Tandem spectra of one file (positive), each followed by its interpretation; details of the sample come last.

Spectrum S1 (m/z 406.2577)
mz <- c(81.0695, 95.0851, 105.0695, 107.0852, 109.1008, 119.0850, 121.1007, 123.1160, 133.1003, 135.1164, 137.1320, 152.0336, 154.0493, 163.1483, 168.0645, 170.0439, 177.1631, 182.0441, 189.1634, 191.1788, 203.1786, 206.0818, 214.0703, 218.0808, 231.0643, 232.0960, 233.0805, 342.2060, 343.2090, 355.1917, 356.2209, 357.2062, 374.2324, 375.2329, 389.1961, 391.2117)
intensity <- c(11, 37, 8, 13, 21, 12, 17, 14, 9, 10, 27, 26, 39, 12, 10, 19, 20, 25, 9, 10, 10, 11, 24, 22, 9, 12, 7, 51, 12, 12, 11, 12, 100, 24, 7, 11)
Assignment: Precursor loses CH4O to 374.2324, C8H13NO5 to 203.1786. Ion formula probably C23H36NO5+. Confidence 0.65. Retention time: 634 s.

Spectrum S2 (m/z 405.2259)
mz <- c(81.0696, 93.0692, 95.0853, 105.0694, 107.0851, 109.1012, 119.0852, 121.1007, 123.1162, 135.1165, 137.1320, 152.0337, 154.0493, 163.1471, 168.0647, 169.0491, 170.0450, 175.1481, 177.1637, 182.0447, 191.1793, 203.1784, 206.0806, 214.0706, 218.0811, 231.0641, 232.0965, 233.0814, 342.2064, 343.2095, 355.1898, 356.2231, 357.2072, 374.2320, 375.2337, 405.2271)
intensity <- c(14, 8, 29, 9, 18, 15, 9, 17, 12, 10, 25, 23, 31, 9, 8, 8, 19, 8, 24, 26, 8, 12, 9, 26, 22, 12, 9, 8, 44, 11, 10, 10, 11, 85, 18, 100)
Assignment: Fragments with one fitting formula: 121.1007 C9H13+, 109.1012 C8H13+, 107.0851 C8H11+, 95.0853 C7H11+, 81.0696 C6H9+. Retention time: 636 s.

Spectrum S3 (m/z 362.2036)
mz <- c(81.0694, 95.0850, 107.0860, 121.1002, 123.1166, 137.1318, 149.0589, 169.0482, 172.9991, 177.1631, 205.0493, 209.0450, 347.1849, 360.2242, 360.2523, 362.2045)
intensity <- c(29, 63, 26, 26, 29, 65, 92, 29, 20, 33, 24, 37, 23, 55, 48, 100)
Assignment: Fragments with one fitting formula: 123.1166 C9H15+, 107.0860 C8H11+, 95.0850 C7H11+, 81.0694 C6H9+. Retention time: 638 s.

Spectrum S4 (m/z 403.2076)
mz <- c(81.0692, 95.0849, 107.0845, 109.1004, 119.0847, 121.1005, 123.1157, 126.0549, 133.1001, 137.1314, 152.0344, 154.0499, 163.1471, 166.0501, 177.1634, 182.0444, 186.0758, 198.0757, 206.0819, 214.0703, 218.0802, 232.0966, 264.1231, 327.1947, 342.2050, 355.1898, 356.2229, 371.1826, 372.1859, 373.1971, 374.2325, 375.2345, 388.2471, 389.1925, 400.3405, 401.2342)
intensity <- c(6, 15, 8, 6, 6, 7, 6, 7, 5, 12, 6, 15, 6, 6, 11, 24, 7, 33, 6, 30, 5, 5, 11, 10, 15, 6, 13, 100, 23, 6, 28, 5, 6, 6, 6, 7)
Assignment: Precursor loses CH4O to 371.1826. Ion C21H32NaO6+, likely [M+Na]+ of C21H32O6; structure open. Much of the strong signal is not assigned to this ion. Retention time: 645 s.

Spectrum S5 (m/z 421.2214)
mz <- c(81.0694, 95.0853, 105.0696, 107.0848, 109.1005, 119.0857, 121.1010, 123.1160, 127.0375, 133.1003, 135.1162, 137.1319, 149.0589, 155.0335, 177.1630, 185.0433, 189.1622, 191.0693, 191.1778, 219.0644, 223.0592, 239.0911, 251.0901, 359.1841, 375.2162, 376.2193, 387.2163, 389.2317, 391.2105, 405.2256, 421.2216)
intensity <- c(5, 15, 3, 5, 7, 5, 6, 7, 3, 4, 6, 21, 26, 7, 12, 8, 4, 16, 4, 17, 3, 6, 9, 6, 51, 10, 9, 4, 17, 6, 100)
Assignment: Precursor loses CH2O to 391.2105, CH2O2 to 375.2162. Ion C23H33O7+, likely [M+H]+ of C23H32O7; structure open. Confidence 0.77. Retention time: 649 s.

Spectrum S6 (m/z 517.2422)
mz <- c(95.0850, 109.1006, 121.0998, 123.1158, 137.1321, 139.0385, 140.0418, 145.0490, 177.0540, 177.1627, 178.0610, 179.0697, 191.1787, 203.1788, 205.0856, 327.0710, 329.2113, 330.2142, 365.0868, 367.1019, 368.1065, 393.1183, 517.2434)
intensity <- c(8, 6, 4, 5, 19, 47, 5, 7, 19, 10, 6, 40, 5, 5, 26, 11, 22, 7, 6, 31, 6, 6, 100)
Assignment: Fragments with one fitting formula: 109.1006 C8H13+, 95.0850 C7H11+. Tentative formulas, best first: C28H37O9+ (score 0.33, explains 96%). Retention time: 657 s.

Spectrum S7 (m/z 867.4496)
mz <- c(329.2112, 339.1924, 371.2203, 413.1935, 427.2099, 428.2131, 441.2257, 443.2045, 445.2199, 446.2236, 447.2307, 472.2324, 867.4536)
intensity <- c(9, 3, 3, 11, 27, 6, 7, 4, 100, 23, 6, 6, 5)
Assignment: Ion formula probably C46H68NaO14+. Confidence 0.51. Retention time: 666 s.

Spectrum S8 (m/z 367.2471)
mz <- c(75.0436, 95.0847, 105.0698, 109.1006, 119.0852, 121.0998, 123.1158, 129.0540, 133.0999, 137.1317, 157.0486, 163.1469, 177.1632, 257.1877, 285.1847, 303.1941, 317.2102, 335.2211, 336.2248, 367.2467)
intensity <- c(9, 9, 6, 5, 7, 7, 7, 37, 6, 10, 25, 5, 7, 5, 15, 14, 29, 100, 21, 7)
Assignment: Precursor loses CH4O to 335.2211. Ion formula probably C21H35O5+. Confidence 0.86. Retention time: 684 s.

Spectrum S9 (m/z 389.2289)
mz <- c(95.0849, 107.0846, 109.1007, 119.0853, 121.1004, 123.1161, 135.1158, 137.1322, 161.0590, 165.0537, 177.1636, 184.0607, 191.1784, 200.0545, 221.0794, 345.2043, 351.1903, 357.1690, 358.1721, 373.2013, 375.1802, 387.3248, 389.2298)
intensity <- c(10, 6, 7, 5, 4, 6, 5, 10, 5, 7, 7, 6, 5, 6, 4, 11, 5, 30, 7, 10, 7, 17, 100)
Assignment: Ion formula probably C21H34NaO5+. Another ion of the same compound would help confirm this. Retention time: 684 s.

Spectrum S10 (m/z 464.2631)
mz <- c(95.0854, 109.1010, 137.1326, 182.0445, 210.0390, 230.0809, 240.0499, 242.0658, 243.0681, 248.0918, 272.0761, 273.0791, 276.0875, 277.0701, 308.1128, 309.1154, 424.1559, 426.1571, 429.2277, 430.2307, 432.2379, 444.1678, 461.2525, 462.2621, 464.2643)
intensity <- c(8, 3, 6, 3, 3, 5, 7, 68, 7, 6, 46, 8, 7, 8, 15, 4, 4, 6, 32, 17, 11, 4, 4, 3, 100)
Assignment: Precursor loses CH4O to 432.2379, H2O + NH3 to 429.2277. Fragments with one fitting formula: 95.0854 C7H11+. Tentative formulas, best first: C25H38NO7+ (score 0.43, explains 80%). Retention time: 686 s.

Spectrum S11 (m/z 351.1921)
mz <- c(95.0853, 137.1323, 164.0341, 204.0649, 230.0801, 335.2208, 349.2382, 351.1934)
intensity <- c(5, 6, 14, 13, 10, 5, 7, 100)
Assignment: The ion is C21H28NaO3+. Another ion of the same compound would help confirm this. Retention time: 688 s.

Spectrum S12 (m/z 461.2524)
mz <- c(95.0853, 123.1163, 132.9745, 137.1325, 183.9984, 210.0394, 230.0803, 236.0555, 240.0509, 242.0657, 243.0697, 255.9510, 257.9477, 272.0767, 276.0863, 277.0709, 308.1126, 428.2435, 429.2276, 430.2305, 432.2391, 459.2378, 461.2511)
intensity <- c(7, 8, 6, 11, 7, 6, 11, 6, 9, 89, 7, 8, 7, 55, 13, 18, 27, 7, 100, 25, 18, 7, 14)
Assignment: Precursor loses CH4O to 429.2276. Fragments with one fitting formula: 123.1163 C9H15+, 95.0853 C7H11+. Retention time: 688 s.

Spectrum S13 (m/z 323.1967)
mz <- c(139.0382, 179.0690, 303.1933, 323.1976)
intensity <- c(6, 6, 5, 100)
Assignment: Ion formula probably C20H28NaO2+. Another ion of the same compound would help confirm this. Retention time: 694 s.

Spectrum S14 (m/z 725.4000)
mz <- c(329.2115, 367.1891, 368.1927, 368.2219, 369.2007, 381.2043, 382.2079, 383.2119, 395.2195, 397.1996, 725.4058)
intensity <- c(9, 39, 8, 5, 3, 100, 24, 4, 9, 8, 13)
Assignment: Ion formula probably C43H58NaO8+. Another ion of the same compound would help confirm this. Confidence 0.78. Retention time: 711 s.

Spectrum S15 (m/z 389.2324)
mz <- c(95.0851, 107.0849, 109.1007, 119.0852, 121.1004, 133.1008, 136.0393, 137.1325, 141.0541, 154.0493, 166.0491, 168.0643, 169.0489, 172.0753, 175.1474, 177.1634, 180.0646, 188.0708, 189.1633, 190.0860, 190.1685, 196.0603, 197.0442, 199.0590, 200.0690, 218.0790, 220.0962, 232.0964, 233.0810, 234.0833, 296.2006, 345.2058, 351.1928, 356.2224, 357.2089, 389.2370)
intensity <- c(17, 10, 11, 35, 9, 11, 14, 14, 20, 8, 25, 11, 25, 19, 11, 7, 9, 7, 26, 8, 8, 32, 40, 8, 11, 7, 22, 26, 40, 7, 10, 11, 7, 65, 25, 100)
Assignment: Ion C23H33O5+, likely [M+H]+ of C23H32O5; structure open. Retention time: 715 s.

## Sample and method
Source: Ircinia (sponge)
Study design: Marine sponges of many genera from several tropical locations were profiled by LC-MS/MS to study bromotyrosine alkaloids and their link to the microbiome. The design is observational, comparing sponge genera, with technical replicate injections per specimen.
Sample: method: C18 reversed phase, positive ESI, Bruker ImpactII Qq-TOF; extract: dichloromethane-methanol (1:1); material: frozen sponge tissue; setting: Solomon Islands
Dataset: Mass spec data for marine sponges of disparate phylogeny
Tags: Marine sponge, Natural products
